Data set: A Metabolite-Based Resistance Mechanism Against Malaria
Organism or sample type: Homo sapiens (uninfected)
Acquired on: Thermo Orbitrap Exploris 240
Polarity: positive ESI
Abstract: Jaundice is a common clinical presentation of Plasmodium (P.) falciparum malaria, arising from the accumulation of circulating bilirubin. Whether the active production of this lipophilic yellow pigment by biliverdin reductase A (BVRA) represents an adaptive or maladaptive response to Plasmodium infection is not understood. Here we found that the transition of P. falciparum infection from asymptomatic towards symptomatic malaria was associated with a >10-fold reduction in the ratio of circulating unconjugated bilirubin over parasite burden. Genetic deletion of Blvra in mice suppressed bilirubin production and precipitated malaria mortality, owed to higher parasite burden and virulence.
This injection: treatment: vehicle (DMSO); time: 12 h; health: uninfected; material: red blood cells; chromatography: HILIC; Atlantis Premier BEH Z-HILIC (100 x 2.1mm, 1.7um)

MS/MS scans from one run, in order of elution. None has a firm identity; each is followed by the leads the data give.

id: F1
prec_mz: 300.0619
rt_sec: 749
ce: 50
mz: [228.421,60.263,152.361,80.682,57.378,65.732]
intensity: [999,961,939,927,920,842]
Ion formula C9H15N3NaO5S+; adduct and structure open. Another ion of the same compound would help confirm this. Much of the strong signal is not assigned to this ion. The spectrum may be mixed.

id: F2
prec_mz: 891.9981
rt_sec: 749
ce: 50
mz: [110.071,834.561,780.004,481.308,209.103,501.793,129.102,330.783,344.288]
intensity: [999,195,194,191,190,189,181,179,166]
By mass alone: 129.102 C6H13N2O+, 110.071 C5H8N3+. The spectrum may be mixed.

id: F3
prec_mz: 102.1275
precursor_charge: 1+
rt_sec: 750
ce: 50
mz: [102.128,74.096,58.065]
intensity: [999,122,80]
Likely formula C6H15N ([M+H]+, ion C6H16N+). Likely class: Organonitrogen compounds. Estimated probability 0.91.
Candidates for C6H15N [M+H]+, with the chance of each: Triethylamine, CCN(CC)CC 0.50; other 0.50
Peaks: 58.065 = C3H8N+ (loss of C3H8); 74.096 = C4H12N+ (loss of C2H4); 102.128 = C6H16N+ (precursor)

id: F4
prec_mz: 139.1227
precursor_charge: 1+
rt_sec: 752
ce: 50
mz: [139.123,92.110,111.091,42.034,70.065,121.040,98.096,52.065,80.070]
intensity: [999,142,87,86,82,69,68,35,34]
Ion formula C8H15N2+; adduct and structure open. Estimated probability 0.99.
Peaks: 42.034 = C2H4N+ (loss of C6H11N); 70.065 = C4H8N+ (loss of C4H7N); 98.096 = C6H12N+ (loss of C2H3N); 111.091 = C6H11N2+ (loss of C2H4); 139.123 = C8H15N2+ (precursor)

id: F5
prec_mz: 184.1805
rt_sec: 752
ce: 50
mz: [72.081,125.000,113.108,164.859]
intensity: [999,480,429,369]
Likely formula C10H21N3 ([M+H]+, ion C10H22N3+). Estimated probability 0.77.
Peaks: 72.081 = C4H10N+; 113.108 = C6H13N2+ (loss of C4H9N)

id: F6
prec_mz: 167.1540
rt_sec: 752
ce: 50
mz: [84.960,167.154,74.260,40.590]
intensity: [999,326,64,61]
Likely inorganic or metal-containing ion. A better scan would help confirm this. Estimated probability 0.78. The spectrum may be mixed.

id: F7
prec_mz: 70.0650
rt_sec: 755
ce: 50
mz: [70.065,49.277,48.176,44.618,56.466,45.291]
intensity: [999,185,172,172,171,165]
Ion formula C4H8N+; adduct and structure open. Possibly formed in the source.

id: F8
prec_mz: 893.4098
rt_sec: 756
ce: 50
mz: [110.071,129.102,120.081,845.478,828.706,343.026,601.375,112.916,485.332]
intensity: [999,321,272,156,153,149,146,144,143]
By mass alone: 129.102 C6H13N2O+, 120.081 C8H10N+, 110.071 C5H8N3+.

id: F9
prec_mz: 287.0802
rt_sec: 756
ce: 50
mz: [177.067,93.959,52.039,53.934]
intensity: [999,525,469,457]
Tentative composition C9H21O6P2+. A better scan would help confirm this. Much of the strong signal is not assigned to this ion.

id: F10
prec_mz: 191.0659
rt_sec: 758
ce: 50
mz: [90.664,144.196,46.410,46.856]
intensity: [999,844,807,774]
Tentative composition C6H11N2O5+. A better scan would help confirm this. Much of the strong signal is not assigned to this ion. The spectrum may be mixed.

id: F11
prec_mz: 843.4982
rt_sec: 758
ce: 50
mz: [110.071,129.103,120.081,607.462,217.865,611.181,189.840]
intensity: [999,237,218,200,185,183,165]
By mass alone: 120.081 C8H10N+, 110.071 C5H8N3+. The spectrum may be mixed.

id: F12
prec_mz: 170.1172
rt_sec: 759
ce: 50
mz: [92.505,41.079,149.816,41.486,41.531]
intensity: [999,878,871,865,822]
Ion formula C9H16NO2+; adduct and structure open. A better scan would help confirm this. Much of the strong signal is not assigned to this ion.

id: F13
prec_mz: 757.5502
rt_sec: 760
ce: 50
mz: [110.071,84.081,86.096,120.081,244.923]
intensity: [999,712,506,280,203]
By mass alone: 120.081 C8H10N+, 110.071 C5H8N3+, 86.096 C5H12N+, 84.081 C5H10N+. The spectrum may be mixed.

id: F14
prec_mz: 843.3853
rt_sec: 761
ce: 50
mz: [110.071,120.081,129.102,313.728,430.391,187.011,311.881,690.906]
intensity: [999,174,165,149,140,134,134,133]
By mass alone: 129.102 C6H13N2O+, 120.081 C8H10N+, 110.071 C5H8N3+. The spectrum may be mixed.

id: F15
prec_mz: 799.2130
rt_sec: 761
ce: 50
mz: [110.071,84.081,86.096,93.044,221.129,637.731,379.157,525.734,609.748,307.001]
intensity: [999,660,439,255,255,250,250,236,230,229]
By mass alone: 110.071 C5H8N3+, 93.044 C5H5N2+, 86.096 C5H12N+, 84.081 C5H10N+. The spectrum may be mixed.

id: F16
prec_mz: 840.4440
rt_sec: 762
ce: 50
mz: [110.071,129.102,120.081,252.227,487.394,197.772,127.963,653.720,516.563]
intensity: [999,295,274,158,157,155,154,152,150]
By mass alone: 129.102 C6H13N2O+, 120.081 C8H10N+, 110.071 C5H8N3+. The spectrum may be mixed.

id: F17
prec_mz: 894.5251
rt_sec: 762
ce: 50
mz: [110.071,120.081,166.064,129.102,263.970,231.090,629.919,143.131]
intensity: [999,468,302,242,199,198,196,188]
By mass alone: 129.102 C6H13N2O+, 110.071 C5H8N3+. The spectrum may be mixed.

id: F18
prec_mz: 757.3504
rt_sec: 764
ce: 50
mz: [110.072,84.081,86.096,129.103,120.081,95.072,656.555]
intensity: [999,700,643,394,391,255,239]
By mass alone: 120.081 C8H10N+, 110.072 C5H8N3+, 86.096 C5H12N+, 84.081 C5H10N+. The spectrum may be mixed.

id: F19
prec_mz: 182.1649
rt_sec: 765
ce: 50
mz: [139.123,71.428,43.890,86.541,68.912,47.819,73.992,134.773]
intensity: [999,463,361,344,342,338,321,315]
Tentative composition C10H20N3+. Much of the strong signal is not assigned to this ion.

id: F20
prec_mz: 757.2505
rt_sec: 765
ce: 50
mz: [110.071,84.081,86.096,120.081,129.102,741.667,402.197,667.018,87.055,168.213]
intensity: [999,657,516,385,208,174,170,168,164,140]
By mass alone: 129.102 C6H13N2O+, 120.081 C8H10N+, 110.071 C5H8N3+, 87.055 C3H7N2O+, 86.096 C5H12N+, 84.081 C5H10N+.

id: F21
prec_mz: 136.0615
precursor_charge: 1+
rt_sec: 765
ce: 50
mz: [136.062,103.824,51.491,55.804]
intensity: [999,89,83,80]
Ion formula C5H6N5+; adduct and structure open. A better scan would help confirm this.

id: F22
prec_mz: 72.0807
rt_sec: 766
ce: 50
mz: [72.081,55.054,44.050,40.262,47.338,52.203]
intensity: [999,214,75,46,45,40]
Likely formula C4H9N ([M+H]+, ion C4H10N+). Estimated probability 0.88.
Candidates, with the chance of each: Pyrrolidine, C1CCNC1 as [M+H]+ 0.22; 1-aminobutan-2-ol, CCC(O)CN as [M+H-H2O]+ 0.03; other 0.75
Peaks: 44.050 = C2H6N+ (loss of C2H4); 55.054 = C4H7+ (loss of NH3); 72.081 = C4H10N+ (precursor)

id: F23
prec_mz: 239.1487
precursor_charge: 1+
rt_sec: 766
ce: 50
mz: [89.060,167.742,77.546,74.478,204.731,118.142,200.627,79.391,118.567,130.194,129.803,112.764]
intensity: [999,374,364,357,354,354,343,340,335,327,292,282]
Ion formula C10H23O6+; adduct and structure open. A better scan would help confirm this. Much of the strong signal is not assigned to this ion.

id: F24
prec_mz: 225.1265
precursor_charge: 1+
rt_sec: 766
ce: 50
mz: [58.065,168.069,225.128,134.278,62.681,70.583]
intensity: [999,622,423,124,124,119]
Ion formula C8H21N2O3S+; adduct and structure open. Likely class: Organic sulfonic acids and derivatives. Estimated probability 1.00.
Candidates for C8H21N2O3S [M]+, with the chance of each: 3-aminopropyl-dimethyl-(3-sulfopropyl)azanium, C[N+](C)(CCCN)CCCS(=O)(=O)O 0.30; other 0.70
Peaks: 58.065 = C3H8N+; 168.069 = C5H14NO3S+ (loss of C3H7N); 225.128 = C8H21N2O3S+ (precursor)

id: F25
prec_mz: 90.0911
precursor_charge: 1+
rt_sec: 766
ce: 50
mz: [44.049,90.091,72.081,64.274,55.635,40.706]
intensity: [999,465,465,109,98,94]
Likely formula C4H11NO ([M+H]+, ion C4H12NO+). Estimated probability 0.99. The spectrum may be mixed.
Candidates for C4H11NO [M+H]+, with the chance of each: 2-(ethylamino)ethanol, CCNCCO 0.27; Dimethylethanolamine, CN(C)CCO 0.25; 3-(methylamino)propan-1-ol, CNCCCO 0.05; other 0.43
Peaks: 44.049 = C2H6N+ (loss of C2H6O); 72.081 = C4H10N+ (loss of H2O); 90.091 = C4H12NO+ (precursor)

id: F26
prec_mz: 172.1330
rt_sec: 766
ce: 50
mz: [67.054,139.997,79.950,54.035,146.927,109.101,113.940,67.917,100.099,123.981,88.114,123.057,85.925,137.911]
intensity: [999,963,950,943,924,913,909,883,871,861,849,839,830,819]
Ion formula C9H18NO2+; adduct and structure open. Much of the strong signal is not assigned to this ion.

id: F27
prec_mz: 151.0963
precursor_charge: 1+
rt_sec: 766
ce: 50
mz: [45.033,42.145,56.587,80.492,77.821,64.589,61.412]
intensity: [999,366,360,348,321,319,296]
Ion formula C6H15O4+; adduct and structure open. A better scan would help confirm this. Much of the strong signal is not assigned to this ion.

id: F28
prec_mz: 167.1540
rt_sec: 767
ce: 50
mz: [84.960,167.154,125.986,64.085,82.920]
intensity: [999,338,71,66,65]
Tentative composition C10H19N2+. Much of the strong signal is not assigned to this ion. The spectrum may be mixed.

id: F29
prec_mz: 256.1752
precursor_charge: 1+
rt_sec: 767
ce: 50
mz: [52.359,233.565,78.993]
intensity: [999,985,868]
Ion formula C10H26NO6+; adduct and structure open. Another ion of the same compound would help confirm this. Much of the strong signal is not assigned to this ion.
